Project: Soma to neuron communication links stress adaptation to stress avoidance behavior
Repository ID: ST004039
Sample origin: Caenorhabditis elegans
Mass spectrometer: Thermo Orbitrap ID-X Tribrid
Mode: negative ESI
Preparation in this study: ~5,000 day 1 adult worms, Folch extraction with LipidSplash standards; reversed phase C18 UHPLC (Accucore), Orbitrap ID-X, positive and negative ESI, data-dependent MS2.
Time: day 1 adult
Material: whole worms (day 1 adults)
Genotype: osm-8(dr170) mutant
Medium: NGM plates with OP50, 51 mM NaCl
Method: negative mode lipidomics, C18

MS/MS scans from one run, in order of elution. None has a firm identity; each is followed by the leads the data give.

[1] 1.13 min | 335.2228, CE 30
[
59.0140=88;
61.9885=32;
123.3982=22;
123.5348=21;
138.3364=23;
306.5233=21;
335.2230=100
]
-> Composition C20H31O4-; not identified further. A better scan would help confirm this.

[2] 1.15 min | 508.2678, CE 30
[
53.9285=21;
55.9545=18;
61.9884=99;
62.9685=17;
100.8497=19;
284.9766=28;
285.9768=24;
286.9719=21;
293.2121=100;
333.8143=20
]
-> Formula candidates: C23H43NO9P- (35% of fragment height). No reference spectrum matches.

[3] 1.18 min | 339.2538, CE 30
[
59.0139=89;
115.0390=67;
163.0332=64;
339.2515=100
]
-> Best ion formula, uncertain: C20H35O4-. The spectrum may be mixed.

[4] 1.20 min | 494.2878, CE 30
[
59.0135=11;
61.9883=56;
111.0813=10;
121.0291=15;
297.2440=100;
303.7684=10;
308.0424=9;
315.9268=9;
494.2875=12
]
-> Formula candidates: C23H45NO8P- (75% of fragment height). If C23H45NO8P-: peaks explained: 297.2440 C18H33O3-, 121.0291 C7H5O2-, 111.0813 C7H11O-, 59.0135 C2H3O2-. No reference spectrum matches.

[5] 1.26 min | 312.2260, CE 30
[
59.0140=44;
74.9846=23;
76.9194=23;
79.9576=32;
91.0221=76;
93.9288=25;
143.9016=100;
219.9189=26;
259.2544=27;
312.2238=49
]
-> Best ion formula, uncertain: C18H31O4-. What was isolated is the M+1 isotope of that ion.

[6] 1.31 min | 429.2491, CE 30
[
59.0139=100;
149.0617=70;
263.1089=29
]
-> Best ion formula, uncertain: C22H37O8-. A better scan would help confirm this. Confidence 0.88. The spectrum may be mixed.
Peak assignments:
m/z 59.0139 C2H3O2-
m/z 149.0617 C9H9O2-

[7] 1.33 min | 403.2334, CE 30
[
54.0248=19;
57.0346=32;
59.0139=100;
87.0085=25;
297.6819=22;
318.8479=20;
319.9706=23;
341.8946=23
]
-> Composition C20H35O8-; not identified further. A better scan would help confirm this. Confidence 0.95. The spectrum may be mixed.
Peak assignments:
m/z 57.0346 C3H5O-
m/z 59.0139 C2H3O2-
m/z 87.0085 C3H3O3-

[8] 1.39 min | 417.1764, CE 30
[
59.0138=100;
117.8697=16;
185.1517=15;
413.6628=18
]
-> Best ion formula, uncertain: C19H29O10-. Confidence 0.85. The spectrum may be mixed.
Peak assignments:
m/z 59.0138 C2H3O2-
